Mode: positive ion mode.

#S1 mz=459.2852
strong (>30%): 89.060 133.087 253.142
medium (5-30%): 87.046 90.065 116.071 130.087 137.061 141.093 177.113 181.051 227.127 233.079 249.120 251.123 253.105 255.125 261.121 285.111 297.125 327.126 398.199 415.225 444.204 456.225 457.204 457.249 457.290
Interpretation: [M+H]+ of C20H42O11, probably decaethylene glycol, OCCOCCOCCOCCOCCOCCOCCOCCOCCOCCO. This scan alone may not settle the call. Estimated probability 0.76. Retention 3.1 min.
Assigned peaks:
- 233.079: C13H13O4+
- 227.127: C12H19O4+
- 181.051: C9H9O4+
- 177.113: C8H17O4+ from *CCOCCOCCOCCO
- 137.061: C8H9O2+
- 133.087: C6H13O3+ from *CCOCCOCCO
- 89.060: C4H9O2+ from *CCOCCO
Structure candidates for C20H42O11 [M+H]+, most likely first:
- decaethylene glycol, OCCOCCOCCOCCOCCOCCOCCOCCOCCOCCO: 0.76
- something else: 0.24

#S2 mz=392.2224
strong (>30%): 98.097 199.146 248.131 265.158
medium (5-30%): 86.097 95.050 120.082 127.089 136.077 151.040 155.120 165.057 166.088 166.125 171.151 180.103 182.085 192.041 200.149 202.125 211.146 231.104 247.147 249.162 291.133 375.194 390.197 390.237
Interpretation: Losses from the precursor: NH3 to 375.194. Fragments with one fitting formula: 98.097 C6H12N+, 86.097 C5H12N+. Formula: undetermined. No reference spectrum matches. Retention 3.2 min.

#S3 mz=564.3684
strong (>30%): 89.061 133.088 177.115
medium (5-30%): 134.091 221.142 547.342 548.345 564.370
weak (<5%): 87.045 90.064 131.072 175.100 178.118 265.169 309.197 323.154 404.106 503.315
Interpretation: Losses from the precursor: NH3 to 547.342. Fragments with one fitting formula: 89.061 C4H9O2+. Formula: undetermined. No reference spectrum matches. Retention 3.3 min.

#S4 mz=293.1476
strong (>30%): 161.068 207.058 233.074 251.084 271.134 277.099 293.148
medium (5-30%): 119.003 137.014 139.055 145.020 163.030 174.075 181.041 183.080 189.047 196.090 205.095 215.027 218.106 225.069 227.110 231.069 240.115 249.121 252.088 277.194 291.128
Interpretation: Ion formula probably C13H22N2NaO4+. This scan alone may not settle the call. Much of the strong signal is not assigned to this ion. Retention 3.3 min.

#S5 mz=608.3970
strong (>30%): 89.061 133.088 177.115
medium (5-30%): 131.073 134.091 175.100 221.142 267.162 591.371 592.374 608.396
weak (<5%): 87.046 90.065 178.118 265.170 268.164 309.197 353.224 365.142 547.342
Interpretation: Losses from the precursor: NH3 to 591.371. Fragments with one fitting formula: 89.061 C4H9O2+. Formula: undetermined. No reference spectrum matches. Retention 3.4 min.

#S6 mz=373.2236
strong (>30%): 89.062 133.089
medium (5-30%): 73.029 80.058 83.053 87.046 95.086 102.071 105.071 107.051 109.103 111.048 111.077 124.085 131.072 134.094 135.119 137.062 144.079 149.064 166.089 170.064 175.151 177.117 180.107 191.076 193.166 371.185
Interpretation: Ion formula probably C19H33O7+. Much of the strong signal is not assigned to this ion. Retention 3.6 min.

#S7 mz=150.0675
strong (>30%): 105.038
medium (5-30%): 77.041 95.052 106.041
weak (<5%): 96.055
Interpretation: Ion formula probably C7H8N3O+. This scan alone may not settle the call. Much of the strong signal is not assigned to this ion. Retention 3.7 min.

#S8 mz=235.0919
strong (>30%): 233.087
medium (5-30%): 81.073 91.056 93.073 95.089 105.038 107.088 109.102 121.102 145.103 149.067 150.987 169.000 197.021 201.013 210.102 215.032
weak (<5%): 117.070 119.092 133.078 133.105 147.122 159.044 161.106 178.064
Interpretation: Fragments with one fitting formula: 121.102 C9H13+, 109.102 C8H13+. Formula: undetermined. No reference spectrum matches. Retention 3.7 min.

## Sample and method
Species: Homo sapiens
Mass spectrometer: impact
This injection: material: Urine; method: C18 RP-UHPLC, positive mode, Bruker Maxis Impact
Dataset: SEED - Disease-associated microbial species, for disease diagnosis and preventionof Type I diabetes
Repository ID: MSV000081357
